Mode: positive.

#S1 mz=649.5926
67.0544 159 C5H7+
69.0700 258 C5H9+
71.0492 144 C4H7O+
81.0699 779 C6H9+
83.0855 205 C6H11+
93.0699 270 C7H9+
95.0855 999 C7H11+
97.1012 164 C7H13+
99.0805 148 C6H11O+
105.0699 126 C8H9+
107.0856 442 C8H11+
109.1012 974 C8H13+
110.1045 120
119.0856 235 C9H11+
121.1012 480
123.1168 579
127.1118 319 C8H15O+
133.1013 251
135.1169 591
137.1326 178 C10H17+
147.1169 256
149.1325 527 C11H17+
153.1274 261 C10H17O+
159.1169 163 C12H15+
161.1325 259 C12H17+
163.1482 373 C12H19+
173.1327 148 C13H17+
175.1482 222 C13H19+
177.1640 204 C13H21+
189.1640 223 C14H21+
191.1797 123 C14H23+
203.1796 204 C15H23+
217.1952 148 C16H25+
630.5686 227
631.5747 146
649.5894 211 precursor
Interpretation: Tentatively the lipid CE 18:2 (C45H76O2, [M+H]+). This scan alone may not settle the call. Retention time: 8.3 min.

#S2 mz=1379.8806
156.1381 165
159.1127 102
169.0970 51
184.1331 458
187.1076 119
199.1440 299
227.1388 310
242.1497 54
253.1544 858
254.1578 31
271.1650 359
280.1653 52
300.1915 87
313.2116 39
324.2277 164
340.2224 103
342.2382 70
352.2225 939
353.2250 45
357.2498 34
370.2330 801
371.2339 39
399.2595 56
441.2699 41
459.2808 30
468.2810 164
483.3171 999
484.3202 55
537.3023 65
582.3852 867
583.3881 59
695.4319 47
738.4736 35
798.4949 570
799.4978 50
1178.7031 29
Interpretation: Fragments with one fitting formula: 169.0970 C8H13N2O2+, 159.1127 C7H15N2O2+, 156.1381 C9H18NO+. Retention time: 8.3 min.

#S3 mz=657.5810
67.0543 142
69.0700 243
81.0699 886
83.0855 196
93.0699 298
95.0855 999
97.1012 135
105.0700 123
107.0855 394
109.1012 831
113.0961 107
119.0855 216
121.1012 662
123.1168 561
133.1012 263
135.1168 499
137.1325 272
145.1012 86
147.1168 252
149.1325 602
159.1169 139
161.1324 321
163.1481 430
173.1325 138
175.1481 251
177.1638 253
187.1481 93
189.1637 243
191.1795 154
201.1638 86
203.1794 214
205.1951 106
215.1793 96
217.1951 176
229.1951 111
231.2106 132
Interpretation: Candidate ion formulas, none certain: C43H77O4+ (100% of fragment height). The first would be C43H76O4 as [M+H]+. Under C43H77O4+: peaks explained: 231.2106 C17H27+, 229.1951 C17H25+, 217.1951 C16H25+, 215.1793 C16H23+, 205.1951 C15H25+, 203.1794 C15H23+, 201.1638 C15H21+, 191.1795 C14H23+, 189.1637 C14H21+, 187.1481 C14H19+, 177.1638 C13H21+, 175.1481 C13H19+, 173.1325 C13H17+, 163.1481 C12H19+, 161.1324 C12H17+, 159.1169 C12H15+, 149.1325 C11H17+, 145.1012 C11H13+, 137.1325 C10H17+, 119.0855 C9H11+, 113.0961 C7H13O+, 109.1012 C8H13+, 107.0855 C8H11+, 105.0700 C8H9+, 97.1012 C7H13+, 95.0855 C7H11+, 93.0699 C7H9+, 83.0855 C6H11+, 81.0699 C6H9+, 69.0700 C5H9+, 67.0543 C5H7+. Retention time: 8.3 min.

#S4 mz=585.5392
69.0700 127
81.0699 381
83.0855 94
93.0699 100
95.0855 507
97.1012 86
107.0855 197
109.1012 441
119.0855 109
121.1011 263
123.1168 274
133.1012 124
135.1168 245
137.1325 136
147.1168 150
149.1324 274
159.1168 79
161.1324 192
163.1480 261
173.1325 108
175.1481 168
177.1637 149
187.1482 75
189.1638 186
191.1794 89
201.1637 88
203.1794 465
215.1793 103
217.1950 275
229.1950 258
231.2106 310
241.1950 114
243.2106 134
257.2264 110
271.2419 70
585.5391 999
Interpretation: Candidate ion formulas, none certain: C43H69+ (100% of fragment height). Under C43H69+: peaks explained: 271.2419 C20H31+, 257.2264 C19H29+, 243.2106 C18H27+, 241.1950 C18H25+, 231.2106 C17H27+, 229.1950 C17H25+, 217.1950 C16H25+, 215.1793 C16H23+, 203.1794 C15H23+, 201.1637 C15H21+, 191.1794 C14H23+, 189.1638 C14H21+, 187.1482 C14H19+, 177.1637 C13H21+, 175.1481 C13H19+, 173.1325 C13H17+, 163.1480 C12H19+, 161.1324 C12H17+, 159.1168 C12H15+, 149.1324 C11H17+, 137.1325 C10H17+, 119.0855 C9H11+, 109.1012 C8H13+, 107.0855 C8H11+, 97.1012 C7H13+, 95.0855 C7H11+, 93.0699 C7H9+, 83.0855 C6H11+, 81.0699 C6H9+, 69.0700 C5H9+. Retention time: 8.3 min.

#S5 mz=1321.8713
156.1382 205 C9H18NO+
159.1127 72 C7H15N2O2+
184.1331 643 C10H18NO2+
187.1076 84 C8H15N2O3+
199.1441 357 C10H19N2O2+
227.1389 385 C11H19N2O3+
241.1545 79 C12H21N2O3+
242.1497 95 C11H20N3O3+
253.1545 886 C13H21N2O3+
255.1701 280 C13H23N2O3+
271.1650 475 C13H23N2O4+
282.1810 75 C14H24N3O3+
300.1915 81 C14H26N3O4+
324.2278 125 C17H30N3O3+
338.2433 79 C18H32N3O3+
340.2227 204 C17H30N3O4+
352.2227 682 C18H30N3O4+
354.2383 112 C18H32N3O4+
366.2383 372 C19H32N3O4+
368.2540 91 C19H34N3O4+
370.2331 585 C18H32N3O5+
384.2487 353 C19H34N3O5+
467.3222 77
468.2802 222
481.3385 68
483.3172 664
484.3204 83
497.3329 422
539.3158 247
566.3906 135
582.3854 999
583.3885 160
740.4904 550
741.4935 109
756.4838 76
1120.6976 90
Interpretation: Best ion formula, uncertain: C65H117N12O16+. Retention time: 8.4 min.

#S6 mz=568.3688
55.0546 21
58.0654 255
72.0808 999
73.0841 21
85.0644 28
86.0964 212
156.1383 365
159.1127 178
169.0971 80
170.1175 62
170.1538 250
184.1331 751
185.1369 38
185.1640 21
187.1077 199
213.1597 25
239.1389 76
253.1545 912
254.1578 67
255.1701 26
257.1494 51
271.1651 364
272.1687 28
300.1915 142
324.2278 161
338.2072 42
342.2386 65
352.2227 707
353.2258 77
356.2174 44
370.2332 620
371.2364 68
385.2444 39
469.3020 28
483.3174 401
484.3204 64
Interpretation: Fragments with one fitting formula: 170.1538 C10H20NO+, 170.1175 C9H16NO2+, 169.0971 C8H13N2O2+, 159.1127 C7H15N2O2+, 156.1383 C9H18NO+, 86.0964 C5H12N+, 72.0808 C4H10N+, 58.0654 C3H8N+. Possible markers: 86.0964 (leucine or isoleucine immonium). Retention time: 8.4 min.

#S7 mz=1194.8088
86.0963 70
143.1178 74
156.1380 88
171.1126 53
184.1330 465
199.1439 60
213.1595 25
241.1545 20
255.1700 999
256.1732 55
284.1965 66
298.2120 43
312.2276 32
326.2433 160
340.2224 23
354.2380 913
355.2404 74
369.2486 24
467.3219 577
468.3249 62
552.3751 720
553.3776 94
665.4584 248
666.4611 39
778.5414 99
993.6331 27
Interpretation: Fragments with one fitting formula: 156.1380 C9H18NO+, 143.1178 C7H15N2O+, 86.0963 C5H12N+. Retention time: 8.4 min.

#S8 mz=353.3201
67.0544 54 C5H7+
69.0700 78 C5H9+
81.0699 308 C6H9+
83.0856 57 C6H11+
93.0699 90 C7H9+
95.0855 363 C7H11+
97.1012 66 C7H13+
105.0699 79 C8H9+
107.0856 170 C8H11+
109.1012 269 C8H13+
119.0856 107 C9H11+
121.1012 188
123.1169 162
133.1013 121
135.1169 166
137.1326 58 C10H17+
145.1012 76 C11H13+
147.1169 156
149.1325 196 C11H17+
159.1169 108 C12H15+
161.1325 163 C12H17+
163.1481 133 C12H19+
173.1326 99 C13H17+
175.1482 157 C13H19+
177.1638 75 C13H21+
187.1481 81 C14H19+
189.1639 124 C14H21+
201.1639 85 C15H21+
203.1795 114 C15H23+
215.1794 92 C16H23+
217.1950 70 C16H25+
229.1950 120 C17H25+
243.2107 112 C18H27+
257.2264 74 C19H29+ (C7H12 lost)
271.2421 53 C20H31+ (C6H10 lost)
353.3201 999 precursor
Interpretation: Best ion formula, uncertain: C26H41+. Retention time: 8.4 min.

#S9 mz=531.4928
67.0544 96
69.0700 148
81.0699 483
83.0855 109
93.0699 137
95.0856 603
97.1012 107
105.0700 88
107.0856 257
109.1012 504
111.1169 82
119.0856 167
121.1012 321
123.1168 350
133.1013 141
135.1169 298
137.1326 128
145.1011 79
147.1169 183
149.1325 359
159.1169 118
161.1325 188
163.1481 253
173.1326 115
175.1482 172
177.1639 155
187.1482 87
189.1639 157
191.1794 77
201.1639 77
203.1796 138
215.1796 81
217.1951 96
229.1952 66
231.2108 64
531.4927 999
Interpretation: Candidate ion formulas, none certain: C39H63+ (100% of fragment height). Under C39H63+: fragment formulas: 231.2108 C17H27+, 229.1952 C17H25+, 217.1951 C16H25+, 215.1796 C16H23+, 203.1796 C15H23+, 201.1639 C15H21+, 191.1794 C14H23+, 189.1639 C14H21+, 187.1482 C14H19+, 177.1639 C13H21+, 175.1482 C13H19+, 173.1326 C13H17+, 163.1481 C12H19+, 161.1325 C12H17+, 159.1169 C12H15+, 149.1325 C11H17+, 145.1011 C11H13+, 137.1326 C10H17+, 119.0856 C9H11+, 111.1169 C8H15+, 109.1012 C8H13+, 107.0856 C8H11+, 105.0700 C8H9+, 97.1012 C7H13+, 95.0856 C7H11+, 93.0699 C7H9+, 83.0855 C6H11+, 81.0699 C6H9+, 69.0700 C5H9+, 67.0544 C5H7+. Retention time: 8.4 min.

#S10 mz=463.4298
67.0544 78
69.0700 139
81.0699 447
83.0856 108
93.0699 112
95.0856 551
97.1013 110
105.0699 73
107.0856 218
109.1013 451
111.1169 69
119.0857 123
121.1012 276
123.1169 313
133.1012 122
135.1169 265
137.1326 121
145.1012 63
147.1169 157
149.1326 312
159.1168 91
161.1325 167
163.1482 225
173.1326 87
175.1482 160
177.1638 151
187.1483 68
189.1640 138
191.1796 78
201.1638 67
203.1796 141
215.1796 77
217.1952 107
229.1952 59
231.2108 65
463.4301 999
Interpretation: Candidate ion formulas, none certain: C34H55+ (100% of fragment height). Under C34H55+: fragment formulas: 231.2108 C17H27+, 229.1952 C17H25+, 217.1952 C16H25+, 215.1796 C16H23+, 203.1796 C15H23+, 201.1638 C15H21+, 191.1796 C14H23+, 189.1640 C14H21+, 187.1483 C14H19+, 177.1638 C13H21+, 175.1482 C13H19+, 173.1326 C13H17+, 163.1482 C12H19+, 161.1325 C12H17+, 159.1168 C12H15+, 149.1326 C11H17+, 145.1012 C11H13+, 137.1326 C10H17+, 119.0857 C9H11+, 111.1169 C8H15+, 109.1013 C8H13+, 107.0856 C8H11+, 105.0699 C8H9+, 97.1013 C7H13+, 95.0856 C7H11+, 93.0699 C7H9+, 83.0856 C6H11+, 81.0699 C6H9+, 69.0700 C5H9+, 67.0544 C5H7+. Retention time: 8.4 min.

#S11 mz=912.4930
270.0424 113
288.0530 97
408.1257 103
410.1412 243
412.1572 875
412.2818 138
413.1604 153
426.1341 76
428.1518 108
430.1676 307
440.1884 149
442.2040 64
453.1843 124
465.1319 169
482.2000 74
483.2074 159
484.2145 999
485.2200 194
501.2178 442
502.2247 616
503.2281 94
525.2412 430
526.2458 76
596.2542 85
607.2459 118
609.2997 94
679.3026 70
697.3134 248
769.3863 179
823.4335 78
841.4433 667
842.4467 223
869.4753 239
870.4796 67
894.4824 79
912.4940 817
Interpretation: No confident match or formula. Retention time: 8.5 min.

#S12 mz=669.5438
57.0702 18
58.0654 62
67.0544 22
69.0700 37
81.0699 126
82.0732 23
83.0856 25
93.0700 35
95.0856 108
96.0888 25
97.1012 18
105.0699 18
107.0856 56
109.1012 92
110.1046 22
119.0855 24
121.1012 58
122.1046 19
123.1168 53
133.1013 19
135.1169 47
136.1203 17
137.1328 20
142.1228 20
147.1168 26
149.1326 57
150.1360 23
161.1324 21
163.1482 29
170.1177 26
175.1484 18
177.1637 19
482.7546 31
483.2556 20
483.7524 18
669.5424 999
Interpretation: Candidate ion formulas, none certain: C38H73N2O7+ (85% of fragment height). Fragments with one fitting formula: 170.1177 C9H16NO2+, 163.1482 C12H19+, 161.1324 C12H17+, 149.1326 C11H17+, 142.1228 C8H16NO+, 137.1328 C10H17+, 119.0855 C9H11+, 109.1012 C8H13+, 107.0856 C8H11+, 105.0699 C8H9+, 97.1012 C7H13+, 95.0856 C7H11+, 93.0700 C7H9+, 83.0856 C6H11+, 81.0699 C6H9+, 69.0700 C5H9+, 67.0544 C5H7+, 58.0654 C3H8N+, 57.0702 C4H9+. Retention time: 8.5 min.

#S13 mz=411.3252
57.0702 189 C4H9+
69.0700 999 C5H9+
81.0699 125 C6H9+
83.0855 294 C6H11+
93.0699 75 C7H9+
95.0855 149 C7H11+
105.0698 84 C8H9+
107.0855 124 C8H11+
109.1012 108 C8H13+
119.0855 145 C9H11+
121.1012 103
125.1326 137 C9H17+
143.0856 107 C11H11+
145.1011 80 C11H13+
147.1169 68
157.1012 72 C12H13+
159.1169 94 C12H15+
161.1325 91 C12H17+
170.1176 164
182.1177 641
187.1481 94 C14H19+
191.1067 72 C12H15O2+
196.0967 95
196.1336 73
213.1638 194 C16H21+
214.1074 898
217.1949 75 C16H25+
225.1638 115 C17H21+
231.1744 99 C16H23O+
251.1793 83 C19H23+
267.1746 89 C19H23O+
269.1900 124 C19H25O+
384.2896 88
393.3151 345 C28H41O+ (H2O lost)
394.2740 280
411.3257 882 precursor
Interpretation: Ion C28H43O2+, likely [M+H]+ of C28H42O2; structure open. This scan alone may not settle the call. Retention time: 8.6 min.
Structure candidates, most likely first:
  CC(C)C(C)C=CC(C)C1CCC2C3=C(CCC21C)C1(C)CCC(O)CC1=CC3=O as [M+H]+ 0.29
  Ergosterol peroxide, CC(C)C(C)C=CC(C)C1CCC2C1(C)CCC1C23C=CC2(CC(O)CCC12C)OO3 as [M+H-H2O]+ 0.04
  something else 0.67

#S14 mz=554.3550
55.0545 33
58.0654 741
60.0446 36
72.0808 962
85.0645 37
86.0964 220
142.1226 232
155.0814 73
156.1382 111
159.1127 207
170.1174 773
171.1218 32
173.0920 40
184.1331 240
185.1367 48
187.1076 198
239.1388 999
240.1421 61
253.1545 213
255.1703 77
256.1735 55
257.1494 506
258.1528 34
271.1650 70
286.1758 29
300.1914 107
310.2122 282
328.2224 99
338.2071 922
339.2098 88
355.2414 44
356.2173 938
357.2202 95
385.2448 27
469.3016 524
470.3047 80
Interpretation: Candidate ion formulas, none certain: C27H48N5O7+ (95% of fragment height). Fragments with one fitting formula: 170.1174 C9H16NO2+, 159.1127 C7H15N2O2+, 156.1382 C9H18NO+, 155.0814 C7H11N2O2+, 142.1226 C8H16NO+, 86.0964 C5H12N+, 72.0808 C4H10N+, 58.0654 C3H8N+. Possible markers: 86.0964 (leucine or isoleucine immonium). Retention time: 8.6 min.

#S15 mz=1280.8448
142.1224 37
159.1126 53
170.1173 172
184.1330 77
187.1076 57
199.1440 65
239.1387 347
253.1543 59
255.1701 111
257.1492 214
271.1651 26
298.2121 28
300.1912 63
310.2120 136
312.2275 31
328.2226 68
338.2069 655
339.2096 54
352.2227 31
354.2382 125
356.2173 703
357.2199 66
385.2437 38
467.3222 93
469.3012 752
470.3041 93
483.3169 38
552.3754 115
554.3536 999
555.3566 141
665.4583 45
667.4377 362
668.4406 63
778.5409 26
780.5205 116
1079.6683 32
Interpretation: Fragments with one fitting formula: 170.1173 C9H16NO2+, 159.1126 C7H15N2O2+. Retention time: 8.6 min.

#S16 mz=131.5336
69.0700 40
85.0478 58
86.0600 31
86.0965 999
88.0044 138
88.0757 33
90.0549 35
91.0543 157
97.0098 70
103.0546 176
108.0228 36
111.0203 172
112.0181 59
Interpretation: Unknown. Retention time: 8.6 min.

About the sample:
Source: Alternaria
Mass spectrometer: Q Exactive
Run details: time: 3 weeks; extract: ethyl acetate; method: C18 reverse phase, positive ESI, Q Exactive; material: fungal culture extract
Project: Chemical and Genetic Fungal Diversity
